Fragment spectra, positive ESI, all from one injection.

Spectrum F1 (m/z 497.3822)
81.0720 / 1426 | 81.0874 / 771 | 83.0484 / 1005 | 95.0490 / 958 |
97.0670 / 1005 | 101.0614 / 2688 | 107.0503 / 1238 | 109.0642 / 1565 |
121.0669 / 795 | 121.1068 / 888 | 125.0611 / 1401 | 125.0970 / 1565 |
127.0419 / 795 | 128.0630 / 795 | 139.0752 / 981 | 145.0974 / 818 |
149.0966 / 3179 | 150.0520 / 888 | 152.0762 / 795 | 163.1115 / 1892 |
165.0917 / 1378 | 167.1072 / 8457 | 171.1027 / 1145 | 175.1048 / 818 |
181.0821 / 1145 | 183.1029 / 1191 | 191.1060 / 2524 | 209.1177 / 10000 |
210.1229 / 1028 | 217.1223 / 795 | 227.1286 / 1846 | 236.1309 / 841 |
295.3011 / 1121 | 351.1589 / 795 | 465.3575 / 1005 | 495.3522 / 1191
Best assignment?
Neutral losses: CH4O to 465.3575. Low-mass fragments fit 149.0966 C10H13O+, 125.0970 C8H13O+. No confident formula. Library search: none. tR 478 s.

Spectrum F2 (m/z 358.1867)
93.0720 / 997 | 95.0483 / 949 <C6H7O+> | 107.0865 / 779 <C8H11+> | 111.0411 / 779 |
125.0609 / 754 | 135.0807 / 1484 <C9H11O+> | 135.1165 / 754 <C10H15+> | 137.0447 / 1095 <C4H9O5+> |
140.0488 / 1071 | 146.0299 / 1411 | 149.0146 / 754 | 156.0407 / 803 |
161.0607 / 803 <C10H9O2+> | 163.0736 / 779 | 165.0888 / 754 | 169.1019 / 827 <C13H13+> |
177.0926 / 925 | 181.0490 / 10000 <C9H9O4+> | 187.1181 / 779 | 195.1014 / 949 <C11H15O3+> |
197.0894 / 827 | 201.0730 / 779 | 204.0357 / 827 | 205.1278 / 851 |
211.0211 / 803 | 223.0729 / 779 | 230.0683 / 851 | 235.1251 / 900 |
237.1166 / 779 | 253.1442 / 925 <C14H21O4+> | 283.0829 / 827 | 283.1097 / 1046 |
285.1204 / 876 | 297.1106 / 1241 | 307.1520 / 1387 | 310.2048 / 876
What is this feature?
Ion formula probably C17H28NO7+. tR 168 s.

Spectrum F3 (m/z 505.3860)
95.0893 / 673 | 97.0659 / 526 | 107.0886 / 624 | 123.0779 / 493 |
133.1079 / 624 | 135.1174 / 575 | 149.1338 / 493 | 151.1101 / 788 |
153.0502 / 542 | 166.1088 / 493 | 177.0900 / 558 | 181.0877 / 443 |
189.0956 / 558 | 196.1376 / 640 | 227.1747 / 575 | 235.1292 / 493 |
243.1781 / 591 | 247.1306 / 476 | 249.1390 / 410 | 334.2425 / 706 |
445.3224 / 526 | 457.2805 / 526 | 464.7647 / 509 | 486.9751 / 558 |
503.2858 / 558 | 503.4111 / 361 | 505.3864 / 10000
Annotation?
Ion formula probably C29H54NaO5+. tR 520 s.

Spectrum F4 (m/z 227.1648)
77.0398 / 1000 | 91.0558 / 4878 | 93.0711 / 2390 | 95.0523 / 2561 |
95.0860 / 4658 <C7H11+> | 96.0531 / 1342 | 97.0657 / 3293 <C6H9O+> | 105.0701 / 3660 <C8H9+> |
107.0864 / 3220 <C8H11+> | 109.0665 / 3123 | 109.1015 / 10000 <C8H13+> | 111.0807 / 1171 <C7H11O+> |
115.0536 / 1268 <C9H7+> | 119.0844 / 1024 | 121.1032 / 2292 | 123.0810 / 3293 <C8H11O+> |
123.1185 / 1049 | 124.0844 / 1757 | 125.0969 / 2122 <C8H13O+> | 128.0629 / 1219 |
131.0865 / 1342 <C10H11+ loss of C3H12O3> | 133.1010 / 2537 <C10H13+ loss of C3H10O3> | 134.1004 / 1342 | 137.0950 / 1000 |
143.0844 / 1390 | 144.0889 / 1000 | 145.1024 / 1757 | 147.1186 / 1097 |
149.1354 / 2146 | 151.1131 / 2756 | 152.1144 / 1073 | 165.0862 / 1024 |
167.0648 / 903 | 173.1317 / 1097 <C13H17+ loss of 3 H2O> | 191.1472 / 1073 | 209.1506 / 1268
What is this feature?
C13H23O3+; most likely C13H22O3 as [M+H]+. No structure assigned. tR 174 s.

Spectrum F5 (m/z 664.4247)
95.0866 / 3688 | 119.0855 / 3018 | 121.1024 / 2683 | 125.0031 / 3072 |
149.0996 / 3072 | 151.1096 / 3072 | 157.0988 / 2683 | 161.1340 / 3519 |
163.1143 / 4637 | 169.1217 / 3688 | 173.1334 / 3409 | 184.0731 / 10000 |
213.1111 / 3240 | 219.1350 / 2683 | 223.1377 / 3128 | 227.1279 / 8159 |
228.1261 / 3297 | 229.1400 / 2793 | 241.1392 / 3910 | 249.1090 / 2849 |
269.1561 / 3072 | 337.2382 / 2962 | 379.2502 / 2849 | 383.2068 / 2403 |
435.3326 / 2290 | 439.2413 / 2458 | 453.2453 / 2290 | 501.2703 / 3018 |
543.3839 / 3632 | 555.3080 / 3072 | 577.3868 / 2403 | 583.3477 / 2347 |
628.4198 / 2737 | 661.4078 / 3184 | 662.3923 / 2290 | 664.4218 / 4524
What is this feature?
Low-mass fragments fit 173.1334 C13H17+, 119.0855 C9H11+, 95.0866 C7H11+. No confident formula. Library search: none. tR 370 s.

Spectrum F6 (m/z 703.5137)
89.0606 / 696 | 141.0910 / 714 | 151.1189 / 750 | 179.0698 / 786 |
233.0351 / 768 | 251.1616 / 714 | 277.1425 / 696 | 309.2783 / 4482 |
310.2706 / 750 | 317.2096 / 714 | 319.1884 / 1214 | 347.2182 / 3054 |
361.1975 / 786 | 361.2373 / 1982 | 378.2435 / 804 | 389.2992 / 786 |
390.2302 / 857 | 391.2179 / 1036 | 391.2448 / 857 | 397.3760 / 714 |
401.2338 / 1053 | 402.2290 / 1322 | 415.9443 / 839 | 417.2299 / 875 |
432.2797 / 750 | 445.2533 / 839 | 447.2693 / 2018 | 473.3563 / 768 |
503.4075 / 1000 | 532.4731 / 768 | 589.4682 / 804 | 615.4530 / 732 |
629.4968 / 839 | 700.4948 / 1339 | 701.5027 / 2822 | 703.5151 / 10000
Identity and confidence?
Low-mass fragments fit 89.0606 C4H9O2+. No confident formula. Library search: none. tR 568 s.

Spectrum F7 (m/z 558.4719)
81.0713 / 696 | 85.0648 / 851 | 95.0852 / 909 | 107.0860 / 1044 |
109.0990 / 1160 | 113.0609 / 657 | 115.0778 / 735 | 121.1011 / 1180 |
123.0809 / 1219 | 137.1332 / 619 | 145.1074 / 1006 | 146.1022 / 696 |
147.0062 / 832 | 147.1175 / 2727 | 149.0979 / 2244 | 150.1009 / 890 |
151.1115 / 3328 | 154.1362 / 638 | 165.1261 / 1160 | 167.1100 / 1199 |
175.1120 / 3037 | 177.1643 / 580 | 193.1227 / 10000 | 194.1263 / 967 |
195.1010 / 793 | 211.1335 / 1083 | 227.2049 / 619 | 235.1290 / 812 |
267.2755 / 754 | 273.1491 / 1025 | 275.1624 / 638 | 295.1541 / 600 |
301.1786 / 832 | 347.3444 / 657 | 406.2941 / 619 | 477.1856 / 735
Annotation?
Formula candidates: C32H64NO6+ (score 0.59, explains 66%). Top candidate: [M+NH4]+ of C32H60O6. Assuming C32H64NO6+: assigned ions: 211.1335 C12H19O3+, 195.1010 C11H15O3+, 193.1227 C12H17O2+, 177.1643 C13H21+, 175.1120 C12H15O+, 151.1115 C10H15O+, 147.1175 C11H15+, 137.1332 C10H17+, 123.0809 C8H11O+, 121.1011 C9H13+, 107.0860 C8H11+, 95.0852 C7H11+, 85.0648 C5H9O+. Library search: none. tR 547 s.

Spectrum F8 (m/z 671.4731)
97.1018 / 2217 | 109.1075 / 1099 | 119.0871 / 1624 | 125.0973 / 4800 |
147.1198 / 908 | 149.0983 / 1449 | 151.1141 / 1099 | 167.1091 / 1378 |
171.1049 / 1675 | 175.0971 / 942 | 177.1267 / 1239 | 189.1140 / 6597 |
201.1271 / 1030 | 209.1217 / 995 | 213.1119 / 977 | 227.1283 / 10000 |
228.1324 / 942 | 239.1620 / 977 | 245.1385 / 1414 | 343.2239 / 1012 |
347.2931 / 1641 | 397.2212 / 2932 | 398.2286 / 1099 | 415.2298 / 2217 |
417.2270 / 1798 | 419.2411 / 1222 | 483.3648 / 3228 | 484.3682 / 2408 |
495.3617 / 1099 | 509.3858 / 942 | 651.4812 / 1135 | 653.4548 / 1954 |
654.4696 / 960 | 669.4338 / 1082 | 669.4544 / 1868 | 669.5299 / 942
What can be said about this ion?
Ion formula probably C37H67O10+. A better scan would help confirm this. tR 496 s.

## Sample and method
Organism: Homo sapiens
Instrument: maXis
Extract: methanol 100%
Time: clinic visit
Material: face skin swab
Side: Left
Treatment: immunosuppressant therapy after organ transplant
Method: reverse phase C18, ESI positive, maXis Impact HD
Clinical group: transplant recipients, chronic illness
Data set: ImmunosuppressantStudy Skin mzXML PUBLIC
